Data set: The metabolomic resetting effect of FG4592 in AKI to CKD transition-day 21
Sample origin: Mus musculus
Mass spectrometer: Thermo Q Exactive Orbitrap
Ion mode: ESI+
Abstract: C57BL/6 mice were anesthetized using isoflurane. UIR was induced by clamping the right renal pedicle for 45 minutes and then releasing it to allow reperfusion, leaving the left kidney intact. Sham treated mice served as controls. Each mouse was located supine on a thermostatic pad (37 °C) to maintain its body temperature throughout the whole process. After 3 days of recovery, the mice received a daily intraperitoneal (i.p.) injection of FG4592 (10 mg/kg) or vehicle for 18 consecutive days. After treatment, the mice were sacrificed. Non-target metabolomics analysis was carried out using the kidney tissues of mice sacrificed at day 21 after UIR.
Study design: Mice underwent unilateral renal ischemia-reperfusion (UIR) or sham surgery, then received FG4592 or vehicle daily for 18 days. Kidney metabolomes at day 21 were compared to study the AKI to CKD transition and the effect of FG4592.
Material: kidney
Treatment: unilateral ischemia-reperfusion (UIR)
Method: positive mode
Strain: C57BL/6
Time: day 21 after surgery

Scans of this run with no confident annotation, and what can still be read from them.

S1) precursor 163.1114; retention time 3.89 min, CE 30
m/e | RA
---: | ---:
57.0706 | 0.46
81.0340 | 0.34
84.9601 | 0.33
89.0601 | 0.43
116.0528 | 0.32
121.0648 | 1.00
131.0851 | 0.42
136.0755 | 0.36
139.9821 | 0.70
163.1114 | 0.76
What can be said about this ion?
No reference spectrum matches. No confident formula. Mass differences fit CH4O to 131.0851, C3H6 to 121.0648. By mass alone: 121.0648 C8H9O+, 81.0340 C5H5O+. The spectrum may be mixed.

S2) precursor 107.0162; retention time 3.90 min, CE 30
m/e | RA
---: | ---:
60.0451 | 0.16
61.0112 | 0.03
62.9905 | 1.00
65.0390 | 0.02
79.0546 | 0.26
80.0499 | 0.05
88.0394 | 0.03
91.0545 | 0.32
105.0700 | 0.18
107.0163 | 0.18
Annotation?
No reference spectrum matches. No confident formula. The spectrum may be mixed.

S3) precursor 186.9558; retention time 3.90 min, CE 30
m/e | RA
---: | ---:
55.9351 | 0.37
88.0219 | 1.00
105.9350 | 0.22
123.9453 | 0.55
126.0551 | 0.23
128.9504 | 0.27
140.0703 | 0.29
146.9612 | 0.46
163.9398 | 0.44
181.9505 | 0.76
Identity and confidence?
Reads as iron adduct ion (FeC4H5NO4+). The spectrum may be mixed.

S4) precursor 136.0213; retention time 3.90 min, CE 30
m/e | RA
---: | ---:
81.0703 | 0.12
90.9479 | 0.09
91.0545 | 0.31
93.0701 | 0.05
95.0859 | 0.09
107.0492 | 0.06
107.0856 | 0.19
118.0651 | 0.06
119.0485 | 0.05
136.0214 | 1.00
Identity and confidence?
Ion formula probably C7H6NS+. This spectrum alone may not be enough to confirm it. The spectrum may be mixed.

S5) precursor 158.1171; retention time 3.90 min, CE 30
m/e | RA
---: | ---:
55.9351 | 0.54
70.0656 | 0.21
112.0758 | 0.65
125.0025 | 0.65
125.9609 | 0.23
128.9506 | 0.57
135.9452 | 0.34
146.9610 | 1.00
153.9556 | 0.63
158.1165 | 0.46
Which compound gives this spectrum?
Ion C8H16NO2+, likely [M+H]+ of C8H15NO2; structure open. Some main peaks are unassigned, so the spectrum may be mixed. The spectrum may be mixed.

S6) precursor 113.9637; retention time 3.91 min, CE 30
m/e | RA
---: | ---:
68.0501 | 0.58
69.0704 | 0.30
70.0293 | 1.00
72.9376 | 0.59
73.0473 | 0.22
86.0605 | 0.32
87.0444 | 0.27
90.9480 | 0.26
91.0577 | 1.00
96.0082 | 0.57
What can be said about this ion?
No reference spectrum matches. No confident formula. The spectrum may be mixed.

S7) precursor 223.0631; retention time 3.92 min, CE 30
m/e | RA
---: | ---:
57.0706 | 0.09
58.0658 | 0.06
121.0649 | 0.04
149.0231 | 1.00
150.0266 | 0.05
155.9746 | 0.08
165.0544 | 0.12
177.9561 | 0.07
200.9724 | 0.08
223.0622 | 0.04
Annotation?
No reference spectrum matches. No confident formula. By mass alone: 58.0658 C3H8N+, 57.0706 C4H9+. The spectrum may be mixed.

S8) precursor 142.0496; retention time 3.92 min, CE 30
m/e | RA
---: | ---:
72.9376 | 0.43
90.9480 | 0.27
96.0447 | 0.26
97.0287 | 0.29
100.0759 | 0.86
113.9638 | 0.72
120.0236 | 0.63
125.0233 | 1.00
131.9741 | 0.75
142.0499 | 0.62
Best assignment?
Ion formula probably C6H8NO3+. Some main peaks are unassigned, so the spectrum may be mixed. The spectrum may be mixed.

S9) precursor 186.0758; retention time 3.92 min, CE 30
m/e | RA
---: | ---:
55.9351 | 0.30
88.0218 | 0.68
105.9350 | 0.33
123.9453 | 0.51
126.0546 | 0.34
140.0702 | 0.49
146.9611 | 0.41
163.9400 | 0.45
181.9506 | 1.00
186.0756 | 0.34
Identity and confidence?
Ion formula probably C8H12NO4+. The spectrum may be mixed.

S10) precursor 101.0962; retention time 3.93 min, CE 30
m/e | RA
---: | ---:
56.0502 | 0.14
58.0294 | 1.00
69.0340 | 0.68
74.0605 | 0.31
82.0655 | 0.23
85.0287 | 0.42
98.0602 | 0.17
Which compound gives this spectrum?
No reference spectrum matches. No confident formula. By mass alone: 56.0502 C3H6N+. The spectrum may be mixed.

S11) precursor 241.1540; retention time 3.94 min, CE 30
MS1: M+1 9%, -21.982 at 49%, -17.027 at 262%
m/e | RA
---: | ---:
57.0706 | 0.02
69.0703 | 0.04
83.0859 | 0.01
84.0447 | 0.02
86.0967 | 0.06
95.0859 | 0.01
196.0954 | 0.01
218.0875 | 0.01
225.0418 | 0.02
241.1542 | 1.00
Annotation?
Ion formula probably C12H21N2O3+.
Peak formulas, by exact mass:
- 57.0706 = C4H9+
- 69.0703 = C5H9+
- 83.0859 = C6H11+
- 84.0447 = C4H6NO+
- 86.0967 = C5H12N+
- 95.0859 = C7H11+
- 241.1542 = C12H21N2O3+ (precursor)

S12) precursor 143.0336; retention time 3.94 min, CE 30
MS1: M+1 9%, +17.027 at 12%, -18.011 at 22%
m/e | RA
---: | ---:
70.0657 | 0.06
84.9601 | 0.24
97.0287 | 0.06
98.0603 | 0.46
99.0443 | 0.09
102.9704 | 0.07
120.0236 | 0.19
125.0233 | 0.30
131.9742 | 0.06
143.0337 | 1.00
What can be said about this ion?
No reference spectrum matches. No confident formula. Mass differences fit H2O to 125.0233, CO2 to 99.0443, CH2O2 to 97.0287. By mass alone: 125.0233 C6H5O3+, 99.0443 C5H7O2+, 97.0287 C5H5O2+.

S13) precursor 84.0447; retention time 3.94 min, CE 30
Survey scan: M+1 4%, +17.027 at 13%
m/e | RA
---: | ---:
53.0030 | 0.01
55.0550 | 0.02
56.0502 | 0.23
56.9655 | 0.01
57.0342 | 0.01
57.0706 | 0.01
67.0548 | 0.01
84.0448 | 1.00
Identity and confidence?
Ion C4H6NO+, likely [M+H]+ of C4H5NO; structure open.
Peak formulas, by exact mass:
- 53.0030 = C3HO+
- 56.0502 = C3H6N+
- 57.0342 = C3H5O+
- 84.0448 = C4H6NO+ (precursor)

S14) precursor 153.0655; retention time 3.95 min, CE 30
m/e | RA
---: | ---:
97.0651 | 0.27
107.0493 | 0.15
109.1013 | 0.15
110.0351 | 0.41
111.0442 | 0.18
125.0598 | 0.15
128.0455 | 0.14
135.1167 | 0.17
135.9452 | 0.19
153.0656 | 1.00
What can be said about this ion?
Ion C7H9N2O2+, likely [M+H]+ of C7H8N2O2; structure open. The spectrum may be mixed.

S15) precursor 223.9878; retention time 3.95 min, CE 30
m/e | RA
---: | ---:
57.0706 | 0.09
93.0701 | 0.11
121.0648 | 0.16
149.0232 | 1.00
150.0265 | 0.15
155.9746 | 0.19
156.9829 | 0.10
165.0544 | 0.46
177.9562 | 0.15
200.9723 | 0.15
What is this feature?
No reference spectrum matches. No confident formula. The spectrum may be mixed.

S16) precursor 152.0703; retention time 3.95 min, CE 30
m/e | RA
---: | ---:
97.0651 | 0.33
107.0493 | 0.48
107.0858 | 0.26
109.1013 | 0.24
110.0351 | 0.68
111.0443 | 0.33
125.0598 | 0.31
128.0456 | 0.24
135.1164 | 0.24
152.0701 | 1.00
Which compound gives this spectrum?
The ion is C8H10NO2+. The spectrum may be mixed.
Peak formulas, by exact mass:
- 97.0651 = C6H9O+
- 107.0493 = C7H7O+
- 111.0443 = C6H7O2+
- 125.0598 = C7H9O2+
- 152.0701 = C8H10NO2+ (precursor)

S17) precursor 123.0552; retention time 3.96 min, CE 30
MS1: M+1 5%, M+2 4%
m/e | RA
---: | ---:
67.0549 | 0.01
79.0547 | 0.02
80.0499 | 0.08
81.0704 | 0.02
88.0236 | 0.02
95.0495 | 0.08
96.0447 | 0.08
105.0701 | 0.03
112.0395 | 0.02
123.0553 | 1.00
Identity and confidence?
Tentatively Nicotinamide, NC(=O)c1cccnc1 (C6H6N2O, [M+H]+).

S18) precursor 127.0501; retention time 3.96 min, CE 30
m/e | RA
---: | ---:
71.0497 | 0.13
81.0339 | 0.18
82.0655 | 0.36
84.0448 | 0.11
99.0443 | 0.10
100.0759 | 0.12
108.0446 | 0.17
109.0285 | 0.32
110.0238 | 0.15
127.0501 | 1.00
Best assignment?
Ion C5H7N2O2+, likely [M+H]+ of C5H6N2O2; structure open. The spectrum may be mixed.

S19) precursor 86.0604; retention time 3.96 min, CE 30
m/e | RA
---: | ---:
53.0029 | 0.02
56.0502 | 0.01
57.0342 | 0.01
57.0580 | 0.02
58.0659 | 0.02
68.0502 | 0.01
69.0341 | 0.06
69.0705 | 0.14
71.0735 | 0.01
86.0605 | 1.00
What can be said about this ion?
Ion C4H8NO+, likely [M+H]+ of C4H7NO; structure open. The spectrum may be mixed.

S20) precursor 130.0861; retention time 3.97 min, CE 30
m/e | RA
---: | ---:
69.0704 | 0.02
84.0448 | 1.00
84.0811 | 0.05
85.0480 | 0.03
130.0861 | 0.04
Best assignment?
Tentatively Pipecolic acid, O=C(O)C1CCCCN1 (C6H11NO2, [M+H]+). The spectrum may be mixed.
Peak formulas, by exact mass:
- 84.0448 = C4H6NO+
- 84.0811 = C5H10N+
- 130.0861 = C6H12NO2+ (precursor)
Structure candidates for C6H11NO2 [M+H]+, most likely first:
- Pipecolic acid, O=C(O)C1CCCCN1 65%
- not listed 35%

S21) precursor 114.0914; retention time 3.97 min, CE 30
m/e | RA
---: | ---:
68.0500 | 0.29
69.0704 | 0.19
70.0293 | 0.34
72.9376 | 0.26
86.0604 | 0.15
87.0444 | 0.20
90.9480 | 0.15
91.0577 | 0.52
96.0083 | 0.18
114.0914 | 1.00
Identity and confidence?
Ion C6H12NO+, likely [M+H]+ of C6H11NO; structure open. The spectrum may be mixed.

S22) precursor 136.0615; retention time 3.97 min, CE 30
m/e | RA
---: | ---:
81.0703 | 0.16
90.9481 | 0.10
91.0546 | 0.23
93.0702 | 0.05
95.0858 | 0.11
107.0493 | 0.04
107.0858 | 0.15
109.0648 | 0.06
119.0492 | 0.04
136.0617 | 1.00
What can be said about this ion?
Ion formula probably C5H6N5+. The spectrum may be mixed.

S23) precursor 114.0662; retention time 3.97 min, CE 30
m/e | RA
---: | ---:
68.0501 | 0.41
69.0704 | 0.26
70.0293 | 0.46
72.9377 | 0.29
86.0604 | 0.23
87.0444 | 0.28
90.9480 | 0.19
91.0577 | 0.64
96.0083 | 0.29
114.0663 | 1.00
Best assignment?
Ion formula probably C4H8N3O+. This spectrum alone may not be enough to confirm it. The spectrum may be mixed.

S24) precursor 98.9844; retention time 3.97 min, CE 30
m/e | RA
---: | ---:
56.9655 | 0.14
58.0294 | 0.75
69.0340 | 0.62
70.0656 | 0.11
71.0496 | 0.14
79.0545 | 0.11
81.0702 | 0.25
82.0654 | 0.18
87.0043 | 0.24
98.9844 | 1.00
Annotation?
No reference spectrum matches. No confident formula. The spectrum may be mixed.

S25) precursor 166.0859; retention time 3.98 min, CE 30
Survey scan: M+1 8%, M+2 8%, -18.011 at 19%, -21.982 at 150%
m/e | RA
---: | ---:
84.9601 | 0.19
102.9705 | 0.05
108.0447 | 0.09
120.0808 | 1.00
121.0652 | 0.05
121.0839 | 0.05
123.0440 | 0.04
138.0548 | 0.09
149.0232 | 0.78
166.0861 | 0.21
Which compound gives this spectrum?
Likely Phenylalanine, NC(Cc1ccccc1)C(=O)O (C9H11NO2, [M+H]+).
Peak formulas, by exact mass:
- 108.0447 = C6H6NO+
- 120.0808 = C8H10N+ phenylalanine immonium
- 121.0652 = C8H9O+
- 138.0548 = C7H8NO2+
- 166.0861 = C9H12NO2+ (precursor)
Structure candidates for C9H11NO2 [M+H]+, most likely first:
- Phenylalanine, NC(Cc1ccccc1)C(=O)O 85%
- not listed 15%

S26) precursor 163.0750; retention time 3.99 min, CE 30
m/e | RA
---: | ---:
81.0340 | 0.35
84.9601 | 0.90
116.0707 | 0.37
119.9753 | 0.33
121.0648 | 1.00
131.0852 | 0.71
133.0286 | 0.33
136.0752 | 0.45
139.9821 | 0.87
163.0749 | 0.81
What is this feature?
Ion formula probably C10H11O2+. The spectrum may be mixed.

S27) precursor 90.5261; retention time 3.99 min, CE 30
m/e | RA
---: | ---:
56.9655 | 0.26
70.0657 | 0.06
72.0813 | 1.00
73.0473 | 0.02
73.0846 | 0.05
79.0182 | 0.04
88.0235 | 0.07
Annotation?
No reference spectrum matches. No confident formula. The spectrum may be mixed.

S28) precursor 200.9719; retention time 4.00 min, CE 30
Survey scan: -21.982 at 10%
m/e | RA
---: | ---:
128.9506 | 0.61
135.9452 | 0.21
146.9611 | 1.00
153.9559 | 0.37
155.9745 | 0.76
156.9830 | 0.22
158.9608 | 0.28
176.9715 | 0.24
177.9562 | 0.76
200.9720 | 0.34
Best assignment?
Likely inorganic or metal-containing ion.

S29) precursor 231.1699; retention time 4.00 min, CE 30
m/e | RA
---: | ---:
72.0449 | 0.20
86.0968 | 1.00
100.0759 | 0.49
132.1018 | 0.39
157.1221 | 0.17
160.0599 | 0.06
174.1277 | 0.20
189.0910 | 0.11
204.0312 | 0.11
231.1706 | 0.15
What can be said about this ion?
Tentatively 2-(5-aminopentanoylamino)-4-methylpentanoic acid, CC(C)CC(NC(=O)CCCCN)C(=O)O or a related isomer (C11H22N2O3, [M+H]+).
Peak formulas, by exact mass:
- 72.0449 = C3H6NO+
- 86.0968 = C5H12N+
- 100.0759 = C5H10NO+
- 132.1018 = C6H14NO2+
- 157.1221 = C9H17O2+
- 231.1706 = C11H23N2O3+ (precursor)
Structure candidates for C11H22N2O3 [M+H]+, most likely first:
- 2-(5-aminopentanoylamino)-4-methylpentanoic acid, CC(C)CC(NC(=O)CCCCN)C(=O)O 68%
- 2-(5-aminopentanoylamino)hexanoic acid, CCCCC(NC(=O)CCCCN)C(=O)O 3%
- not listed 29%

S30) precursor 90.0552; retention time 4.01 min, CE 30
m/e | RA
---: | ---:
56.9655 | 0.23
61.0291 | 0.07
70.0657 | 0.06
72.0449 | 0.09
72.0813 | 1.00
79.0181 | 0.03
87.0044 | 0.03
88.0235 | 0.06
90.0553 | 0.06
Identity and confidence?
The ion is C3H8NO2+. Some main peaks are unassigned, so the spectrum may be mixed. The spectrum may be mixed.
